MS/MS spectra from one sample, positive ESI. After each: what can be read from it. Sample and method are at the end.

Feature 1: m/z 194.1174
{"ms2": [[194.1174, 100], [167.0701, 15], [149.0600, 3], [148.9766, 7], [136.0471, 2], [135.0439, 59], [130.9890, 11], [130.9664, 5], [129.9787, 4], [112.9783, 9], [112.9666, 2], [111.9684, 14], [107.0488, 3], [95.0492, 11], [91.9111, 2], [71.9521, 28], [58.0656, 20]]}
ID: Likely formula C11H16NO2 ([M]+, ion C11H16NO2+). Estimated probability 0.79. Elutes at 5.6 min.
Candidates for C11H16NO2 [M]+, with the chance of each: 48% (4-carboxyphenyl)methyl-trimethylazanium, C[N+](C)(C)Cc1ccc(C(=O)O)cc1; 3% (3-carboxyphenyl)methyl-trimethylazanium, C[N+](C)(C)Cc1cccc(C(=O)O)c1; 49% not listed
Peak assignments: 58.0656 C3H8N+; 95.0492 C6H7O+ (loss of C5H9NO); 107.0488 C7H7O+ (loss of C4H9NO); 135.0439 C8H7O2+ (loss of C3H9N); 149.0600 C9H9O2+ (loss of C2H7N); 194.1174 C11H16NO2+ precursor

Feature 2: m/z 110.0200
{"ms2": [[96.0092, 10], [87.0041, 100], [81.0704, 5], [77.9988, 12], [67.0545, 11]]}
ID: Reads as magnesium adduct ion (MgC2H4N3O+). This scan alone may not settle the call. Estimated probability 0.90. Elutes at 5.2 min.

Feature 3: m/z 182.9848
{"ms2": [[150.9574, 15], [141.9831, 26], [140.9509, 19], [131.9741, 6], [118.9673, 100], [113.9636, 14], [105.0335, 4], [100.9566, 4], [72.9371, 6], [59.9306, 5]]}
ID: Likely inorganic or metal-containing ion. Estimated probability 0.80. Elutes at 5.8 min.

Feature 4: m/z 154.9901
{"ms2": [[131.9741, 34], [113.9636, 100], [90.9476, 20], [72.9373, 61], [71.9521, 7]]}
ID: Likely inorganic or metal-containing ion. Estimated probability 0.80. Elutes at 4.8 min.

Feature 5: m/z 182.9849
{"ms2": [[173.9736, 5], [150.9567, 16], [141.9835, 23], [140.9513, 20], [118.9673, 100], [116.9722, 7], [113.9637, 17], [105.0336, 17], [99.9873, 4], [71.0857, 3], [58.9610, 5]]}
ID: Likely inorganic or metal-containing ion. Estimated probability 0.80. Elutes at 5.5 min.

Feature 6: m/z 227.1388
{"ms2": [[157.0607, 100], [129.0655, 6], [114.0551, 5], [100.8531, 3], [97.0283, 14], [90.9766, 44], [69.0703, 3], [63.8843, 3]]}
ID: Likely pentobarbital, CCCC(C)C1(CC)C(=O)NC(=O)NC1=O (C11H18N2O3, [M+H]+). Estimated probability 0.75. Elutes at 5.4 min.
Candidates for C11H18N2O3 [M+H]+, with the chance of each: 75% pentobarbital, CCCC(C)C1(CC)C(=O)NC(=O)NC1=O; 5% 5-ethyl-5-pentan-3-yl-1,3-diazinane-2,4,6-trione, CCC(CC)C1(CC)C(=O)NC(=O)NC1=O; 20% not listed
Peak assignments: 97.0283 C5H5O2+; 114.0551 C5H8NO2+; 129.0655 C5H9N2O2+ (loss of C6H10O); 157.0607 C6H9N2O3+ (loss of C5H10)

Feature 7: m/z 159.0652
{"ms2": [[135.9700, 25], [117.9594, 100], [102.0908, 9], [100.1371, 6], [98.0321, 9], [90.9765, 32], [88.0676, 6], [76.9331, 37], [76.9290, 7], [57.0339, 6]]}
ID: Likely inorganic or metal-containing ion. Estimated probability 0.80. Elutes at 5.5 min.

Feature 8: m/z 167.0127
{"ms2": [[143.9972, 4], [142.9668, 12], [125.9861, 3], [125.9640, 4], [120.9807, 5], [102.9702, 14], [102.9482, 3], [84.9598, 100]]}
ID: Likely inorganic or metal-containing ion. Estimated probability 0.80. Elutes at 5.2 min.

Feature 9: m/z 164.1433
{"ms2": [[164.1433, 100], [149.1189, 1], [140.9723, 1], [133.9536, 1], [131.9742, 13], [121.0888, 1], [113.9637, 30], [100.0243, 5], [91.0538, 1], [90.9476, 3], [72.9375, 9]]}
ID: Likely inorganic or metal-containing ion. Estimated probability 0.80. Elutes at 5.4 min.

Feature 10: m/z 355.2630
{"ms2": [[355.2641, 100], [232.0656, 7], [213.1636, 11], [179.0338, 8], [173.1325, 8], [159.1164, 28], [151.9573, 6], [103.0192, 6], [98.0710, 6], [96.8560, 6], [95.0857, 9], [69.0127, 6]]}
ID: Likely formula C24H34O2 ([M+H]+, ion C24H35O2+). Estimated probability 0.70. Elutes at 4.8 min.
Candidates, with the chance of each: 17% Anagestone acetate, CC(=O)OC1(C(C)=O)CCC2C3CC(C)C4=CCCCC4(C)C3CCC21C as [M+H-H2O]+; 5% CC(=O)C12CCCCC1CC1C3CCC4=CC(=O)CCC4C3CCC12C as [M+H]+; 5% C=C1CCCOC12CCC1C3CCC4=CC(=O)CCC4C3CCC12CC as [M+H]+; 73% not listed
Peak assignments: 95.0857 C7H11+; 159.1164 C12H15+; 173.1325 C13H17+; 213.1636 C16H21+; 355.2641 C24H35O2+ precursor

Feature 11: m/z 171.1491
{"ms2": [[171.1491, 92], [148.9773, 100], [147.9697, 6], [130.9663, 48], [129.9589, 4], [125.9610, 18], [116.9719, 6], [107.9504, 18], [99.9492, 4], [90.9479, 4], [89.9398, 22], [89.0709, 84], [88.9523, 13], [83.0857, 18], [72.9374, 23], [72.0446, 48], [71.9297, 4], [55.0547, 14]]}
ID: Tentative composition C9H19N2O+. Elutes at 5.2 min.

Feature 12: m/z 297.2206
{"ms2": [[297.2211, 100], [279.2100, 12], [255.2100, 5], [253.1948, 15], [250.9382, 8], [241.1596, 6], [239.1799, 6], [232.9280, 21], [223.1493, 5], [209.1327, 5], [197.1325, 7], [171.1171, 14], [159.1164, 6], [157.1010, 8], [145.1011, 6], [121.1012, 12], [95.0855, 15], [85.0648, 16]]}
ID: Tentative composition C21H29O+. Estimated probability 0.65. Elutes at 4.8 min.
Candidates for C21H30O2 [M+H-H2O]+, with the chance of each: 10% 7-Dehydropregnenolone, CC(=O)C1CCC2C3=CC=C4CC(O)CCC4(C)C3CCC12C; 5% CC(=O)C1CCC2C3=CC=C4CCCCC4(C)C3C(O)CC12C; 85% not listed
Peak assignments: 85.0648 C5H9O+; 95.0855 C7H11+; 121.1012 C9H13+; 145.1011 C11H13+; 157.1010 C12H13+; 159.1164 C12H15+; 171.1171 C13H15+; 197.1325 C15H17+; 209.1327 C16H17+ (loss of C5H12O); 239.1799 C18H23+ (loss of C3H6O); 241.1596 C17H21O+ (loss of C4H8); 253.1948 C19H25+ (loss of C2H4O); 255.2100 C19H27+ (loss of C2H2O); 279.2100 C21H27+ (loss of H2O); 297.2211 C21H29O+ precursor

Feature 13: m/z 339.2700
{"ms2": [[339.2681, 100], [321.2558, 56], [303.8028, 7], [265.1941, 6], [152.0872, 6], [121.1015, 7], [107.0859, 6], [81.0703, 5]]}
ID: Small ions: 121.1015 C9H13+, 107.0859 C8H11+, 81.0703 C6H9+. Formula: undetermined. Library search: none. Elutes at 5.2 min.

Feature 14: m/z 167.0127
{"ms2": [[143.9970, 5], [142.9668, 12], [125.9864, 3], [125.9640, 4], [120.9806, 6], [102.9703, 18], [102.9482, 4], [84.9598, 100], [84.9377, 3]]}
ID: Likely inorganic or metal-containing ion. Estimated probability 0.80. Elutes at 5.4 min.

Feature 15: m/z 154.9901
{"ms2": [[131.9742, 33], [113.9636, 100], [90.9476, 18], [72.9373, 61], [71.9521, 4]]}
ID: Likely inorganic or metal-containing ion. Estimated probability 0.80. Elutes at 5.6 min.

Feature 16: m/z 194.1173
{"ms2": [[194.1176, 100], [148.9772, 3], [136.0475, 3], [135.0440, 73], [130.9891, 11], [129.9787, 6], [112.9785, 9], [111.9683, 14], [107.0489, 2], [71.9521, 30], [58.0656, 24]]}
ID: Likely formula C11H16NO2 ([M]+, ion C11H16NO2+). Estimated probability 0.81. Elutes at 5.0 min.
Candidates for C11H16NO2 [M]+, with the chance of each: 48% (4-carboxyphenyl)methyl-trimethylazanium, C[N+](C)(C)Cc1ccc(C(=O)O)cc1; 3% (3-carboxyphenyl)methyl-trimethylazanium, C[N+](C)(C)Cc1cccc(C(=O)O)c1; 49% not listed
Peak assignments: 58.0656 C3H8N+; 135.0440 C8H7O2+ (loss of C3H9N); 194.1176 C11H16NO2+ precursor

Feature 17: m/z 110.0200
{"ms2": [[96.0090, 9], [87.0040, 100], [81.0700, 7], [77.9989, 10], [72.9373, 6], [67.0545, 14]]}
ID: Reads as magnesium adduct ion (MgC2H4N3O+). This scan alone may not settle the call. Estimated probability 0.90. Elutes at 4.8 min.

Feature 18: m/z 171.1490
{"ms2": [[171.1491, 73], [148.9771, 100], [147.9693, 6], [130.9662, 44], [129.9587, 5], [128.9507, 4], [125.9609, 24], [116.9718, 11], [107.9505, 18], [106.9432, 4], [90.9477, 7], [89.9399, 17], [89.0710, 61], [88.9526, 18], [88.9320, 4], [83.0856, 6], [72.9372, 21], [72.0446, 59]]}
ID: Tentative composition C9H19N2O+. Much of the strong signal is not assigned to this ion. Elutes at 5.5 min.

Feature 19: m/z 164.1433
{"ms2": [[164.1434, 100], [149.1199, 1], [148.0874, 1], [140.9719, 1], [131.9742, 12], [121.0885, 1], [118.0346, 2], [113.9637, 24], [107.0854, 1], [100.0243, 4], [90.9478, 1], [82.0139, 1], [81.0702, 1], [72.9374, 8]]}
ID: Composition C11H18N+; not identified further. This ion alone may not settle the call. Elutes at 5.3 min.

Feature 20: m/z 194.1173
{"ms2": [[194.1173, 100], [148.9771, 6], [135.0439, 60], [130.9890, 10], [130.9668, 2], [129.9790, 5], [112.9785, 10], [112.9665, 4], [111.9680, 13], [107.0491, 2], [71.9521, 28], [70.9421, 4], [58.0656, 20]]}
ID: Likely formula C11H16NO2 ([M]+, ion C11H16NO2+). Estimated probability 0.81. Elutes at 5.4 min.
Candidates for C11H16NO2 [M]+, with the chance of each: 48% (4-carboxyphenyl)methyl-trimethylazanium, C[N+](C)(C)Cc1ccc(C(=O)O)cc1; 3% (3-carboxyphenyl)methyl-trimethylazanium, C[N+](C)(C)Cc1cccc(C(=O)O)c1; 49% not listed
Peak assignments: 58.0656 C3H8N+; 135.0439 C8H7O2+ (loss of C3H9N); 194.1173 C11H16NO2+ precursor

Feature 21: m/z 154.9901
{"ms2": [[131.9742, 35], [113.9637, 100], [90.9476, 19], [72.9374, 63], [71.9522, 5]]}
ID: Likely inorganic or metal-containing ion. Estimated probability 0.80. Elutes at 5.2 min.

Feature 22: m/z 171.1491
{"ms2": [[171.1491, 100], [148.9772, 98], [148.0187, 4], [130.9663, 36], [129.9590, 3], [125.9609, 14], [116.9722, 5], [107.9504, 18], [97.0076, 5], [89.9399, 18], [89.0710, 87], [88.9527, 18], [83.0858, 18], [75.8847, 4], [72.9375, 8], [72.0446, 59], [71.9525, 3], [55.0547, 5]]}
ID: Tentative composition C9H19N2O+. Elutes at 4.7 min.

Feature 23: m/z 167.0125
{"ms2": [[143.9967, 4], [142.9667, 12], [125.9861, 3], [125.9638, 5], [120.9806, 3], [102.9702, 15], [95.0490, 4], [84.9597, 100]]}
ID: Likely inorganic or metal-containing ion. Estimated probability 0.80. Elutes at 5.8 min.

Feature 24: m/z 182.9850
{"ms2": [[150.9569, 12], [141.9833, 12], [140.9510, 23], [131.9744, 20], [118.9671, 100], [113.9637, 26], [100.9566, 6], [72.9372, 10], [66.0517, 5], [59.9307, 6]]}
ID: Likely inorganic or metal-containing ion. Estimated probability 0.80. Elutes at 5.0 min.

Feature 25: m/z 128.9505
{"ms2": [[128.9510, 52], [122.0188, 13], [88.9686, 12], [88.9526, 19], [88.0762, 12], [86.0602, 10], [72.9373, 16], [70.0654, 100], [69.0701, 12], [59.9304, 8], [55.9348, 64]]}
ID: Reads as iron adduct ion (FeC2H3NO2+). This scan alone may not settle the call. Estimated probability 0.95. Elutes at 5.4 min.

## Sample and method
Organism or sample type: Rattus norvegicus
Instrument: Q Exactive
Material: cecum
Setting: site NY
Extract: 50% MeOH
Method: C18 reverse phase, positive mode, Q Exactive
Data set: CMI - SEED - Cecum Metabolomics
Tags: rat, cecum, SEED, CMI
